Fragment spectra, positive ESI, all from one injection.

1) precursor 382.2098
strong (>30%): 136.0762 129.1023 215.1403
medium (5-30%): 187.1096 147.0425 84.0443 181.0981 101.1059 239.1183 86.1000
Small ions: 136.0762 C8H10NO+, 84.0443 C4H6NO+. tR 95 s.

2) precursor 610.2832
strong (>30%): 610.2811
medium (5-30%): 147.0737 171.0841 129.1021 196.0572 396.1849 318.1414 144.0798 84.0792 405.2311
Ion formula probably C24H41N7NaO10+. This ion alone may not settle the call. (p = 0.66). tR 128 s.

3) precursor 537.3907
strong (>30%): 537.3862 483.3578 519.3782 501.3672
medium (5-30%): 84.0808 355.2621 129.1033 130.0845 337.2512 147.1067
Neutral losses: H2O to 519.3782, 2 H2O to 501.3672, 3 H2O to 483.3578. The ion is C30H53N2O6+. tR 206 s.

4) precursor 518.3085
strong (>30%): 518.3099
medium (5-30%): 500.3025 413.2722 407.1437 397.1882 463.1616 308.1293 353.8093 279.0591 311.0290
No confident match or formula. tR 241 s.

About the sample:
Sample origin: Bifidobacterium adolescentis
Mass spectrometer: maXis
Run details: extract: methanol; method: polar C18 reverse phase, positive ESI, maXis Q-ToF; material: bacterial culture; time: 72 h anaerobic incubation; medium: reinforced clostridial medium with bile salts; strain: Bifidobacterium adolescentis L2_32
Title: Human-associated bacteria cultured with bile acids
